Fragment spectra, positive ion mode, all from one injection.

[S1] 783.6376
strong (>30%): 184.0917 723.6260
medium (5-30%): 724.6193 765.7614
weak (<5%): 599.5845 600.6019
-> Composition C45H88N2O6P+; not identified further. A better scan would help confirm this. Much of the strong signal is not assigned to this ion. Observed at 1249 s.

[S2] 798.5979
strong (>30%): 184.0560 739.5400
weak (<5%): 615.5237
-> Best ion formula, uncertain: C45H85NO8P+. A better scan would help confirm this. Much of the strong signal is not assigned to this ion. Observed at 1234 s.

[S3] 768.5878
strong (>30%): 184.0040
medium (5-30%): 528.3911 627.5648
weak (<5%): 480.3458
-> Best ion formula, uncertain: C44H83NO7P+. A better scan would help confirm this. Observed at 1234 s.

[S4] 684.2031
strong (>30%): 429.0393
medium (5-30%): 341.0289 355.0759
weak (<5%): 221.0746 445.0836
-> Likely siloxane background ion. A better scan would help confirm this. Confidence 0.93. Observed at 1307 s.

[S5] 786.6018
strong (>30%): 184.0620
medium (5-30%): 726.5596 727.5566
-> Best ion formula, uncertain: C44H85NO8P+. A better scan would help confirm this. Observed at 1300 s.

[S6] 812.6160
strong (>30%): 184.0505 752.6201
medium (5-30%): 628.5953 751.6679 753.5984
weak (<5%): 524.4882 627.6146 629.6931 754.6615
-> Best ion formula, uncertain: C46H87NO8P+. Confidence 0.70. Observed at 1318 s.

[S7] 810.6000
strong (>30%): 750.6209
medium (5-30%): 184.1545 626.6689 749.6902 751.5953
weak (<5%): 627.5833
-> Best ion formula, uncertain: C46H85NO8P+. Observed at 1260 s.

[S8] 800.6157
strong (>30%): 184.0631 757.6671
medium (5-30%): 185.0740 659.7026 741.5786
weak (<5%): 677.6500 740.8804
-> Best ion formula, uncertain: C45H87NO8P+. Observed at 1315 s.

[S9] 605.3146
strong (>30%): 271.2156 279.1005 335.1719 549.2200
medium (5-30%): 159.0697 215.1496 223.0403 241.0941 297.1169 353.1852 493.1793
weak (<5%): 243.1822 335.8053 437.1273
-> Composition C33H51O6P2+; not identified further. A better scan would help confirm this. Observed at 1226 s.

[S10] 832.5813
strong (>30%): 146.9819 [C2H5NaO4P+] 649.5172
medium (5-30%): 341.3056 [C21H41O3+] 627.5353 773.5095 [C43H75NaO8P+ (C3H9N lost)]
weak (<5%): 489.2380 [C25H39NaO6P+] 832.5828 [C46H84NNaO8P+ (precursor)]
-> A weak lead: PC 38:4, C46H84NO8P, [M+Na]+. Confidence 0.50. Observed at 1244 s.

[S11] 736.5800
strong (>30%): 184.0736 [C5H15NO4P+]
medium (5-30%): 185.0772 186.0778
weak (<5%): 124.9999
-> A weak lead: PC O-32:0;O, C40H82NO8P, [M+H]+. Confidence 0.83. Observed at 1217 s.

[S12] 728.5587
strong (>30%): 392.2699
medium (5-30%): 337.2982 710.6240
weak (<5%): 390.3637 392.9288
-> Composition C41H79NO7P+; not identified further. Likely class: Glycerophospholipids. A better scan would help confirm this. Confidence 0.94. Observed at 1329 s.

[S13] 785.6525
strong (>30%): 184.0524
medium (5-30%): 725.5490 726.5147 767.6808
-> Probably SM 40:2;O2, C45H89N2O6P, as [M+H]+. A better scan would help confirm this. Confidence 0.88. Observed at 1320 s.

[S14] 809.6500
strong (>30%): 184.0636 [C11H8N2O+•] 749.6088 [C45H84NO5P+•] 750.6024 [C44H83N2O5P+•]
medium (5-30%): 625.5893 626.5896 [C42H76NO2+] 791.7469
-> Probably SM 42:4;O2, C47H89N2O6P, as [M+H]+. A better scan would help confirm this. Confidence 0.73. Observed at 1275 s.

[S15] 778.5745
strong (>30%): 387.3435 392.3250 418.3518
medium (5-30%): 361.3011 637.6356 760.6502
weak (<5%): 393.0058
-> Best ion formula, uncertain: C45H81NO7P+. A better scan would help confirm this. Observed at 1319 s.

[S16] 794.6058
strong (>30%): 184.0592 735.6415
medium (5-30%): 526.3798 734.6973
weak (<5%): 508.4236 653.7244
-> Best ion formula, uncertain: C46H85NO7P+. A better scan would help confirm this. Observed at 1299 s.

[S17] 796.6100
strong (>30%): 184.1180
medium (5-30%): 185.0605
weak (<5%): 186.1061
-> Best ion formula, uncertain: C46H85NO7P+. The selected precursor is its M+2 isotope peak. Observed at 1216 s.

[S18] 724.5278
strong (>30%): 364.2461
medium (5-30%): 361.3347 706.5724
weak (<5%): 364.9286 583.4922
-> Best ion formula, uncertain: C41H75NO7P+. A better scan would help confirm this. Observed at 1214 s.

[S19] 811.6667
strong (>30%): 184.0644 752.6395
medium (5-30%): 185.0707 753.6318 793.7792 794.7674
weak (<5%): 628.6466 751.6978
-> Probably SM 42:3;O2, C47H91N2O6P, as [M+H]+. Confidence 0.79. Observed at 1330 s.

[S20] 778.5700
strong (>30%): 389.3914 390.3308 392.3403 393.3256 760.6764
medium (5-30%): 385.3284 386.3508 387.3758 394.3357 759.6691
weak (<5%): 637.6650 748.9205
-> Best ion formula, uncertain: C45H81NO7P+. A better scan would help confirm this. Observed at 1297 s.

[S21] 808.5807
strong (>30%): 146.9820 [C2H5NaO4P+] 603.5350 625.5167
medium (5-30%): 184.0735 465.2379 [C23H39NaO6P+] 749.5099 [C41H75NaO8P+ (C3H9N lost)] 808.5845 [C44H84NNaO8P+ (precursor)]
-> Likely formula C44H84NO8P ([M+Na]+, ion C44H84NNaO8P+). Likely class: Glycerophospholipids. Confidence 0.70. Observed at 1266 s.

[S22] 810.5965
strong (>30%): 146.9821 [C2H5NaO4P+] 605.5514 [C39H73O4+] 627.5328
medium (5-30%): 184.0737 467.2541 [C23H41NaO6P+] 751.5255 [C41H77NaO8P+ (C3H9N lost)] 810.6005 [C44H86NNaO8P+ (precursor)]
weak (<5%): 265.2529 469.2687 626.5724
-> Best ion formula, uncertain: C44H86NNaO8P+. A better scan would help confirm this. Confidence 0.84. Observed at 1327 s.

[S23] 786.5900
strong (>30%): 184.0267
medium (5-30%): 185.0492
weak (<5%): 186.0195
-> Best ion formula, uncertain: C44H83NO8P+. The selected precursor is its M+2 isotope peak. Observed at 1212 s.

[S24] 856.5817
strong (>30%): 146.9819 [C2H5NaO4P+] 673.5167
medium (5-30%): 651.5350 797.5105 [C45H75NaO8P+ (C3H9N lost)]
weak (<5%): 469.2693 513.2382 [C27H39NaO6P+]
-> A weak lead: PC 40:6, C48H84NO8P, [M+Na]+. Confidence 0.61. Observed at 1222 s.

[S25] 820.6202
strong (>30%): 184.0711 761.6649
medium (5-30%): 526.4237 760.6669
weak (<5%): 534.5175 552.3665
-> Best ion formula, uncertain: C48H87NO7P+. Observed at 1295 s.

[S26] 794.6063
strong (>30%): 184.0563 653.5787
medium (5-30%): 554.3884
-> A weak lead: PC 38:3, C46H86NO8P, [M+H-H2O]+. A better scan would help confirm this. Confidence 0.67. Observed at 1268 s.

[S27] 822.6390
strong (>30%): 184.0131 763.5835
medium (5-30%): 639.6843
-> Best ion formula, uncertain: C48H89NO7P+. A better scan would help confirm this. Confidence 0.77. Observed at 1305 s.

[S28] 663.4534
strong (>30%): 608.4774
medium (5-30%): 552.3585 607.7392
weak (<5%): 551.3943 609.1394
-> Composition C42H64O4P+; not identified further. A better scan would help confirm this. Observed at 1272 s.

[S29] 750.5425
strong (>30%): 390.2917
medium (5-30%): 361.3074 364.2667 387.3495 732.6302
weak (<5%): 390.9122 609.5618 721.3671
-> Composition C43H77NO7P+; not identified further. Likely class: Glycerophospholipids. A better scan would help confirm this. Confidence 0.95. Observed at 1224 s.

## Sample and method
Species: Homo sapiens
Mass spectrometer: LTQ Velos ETD
Sample: material: blood plasma; method: LC-MS/MS lipidomics, positive mode; clinical group: undiagnosed disease network participant (proband or relative)
Data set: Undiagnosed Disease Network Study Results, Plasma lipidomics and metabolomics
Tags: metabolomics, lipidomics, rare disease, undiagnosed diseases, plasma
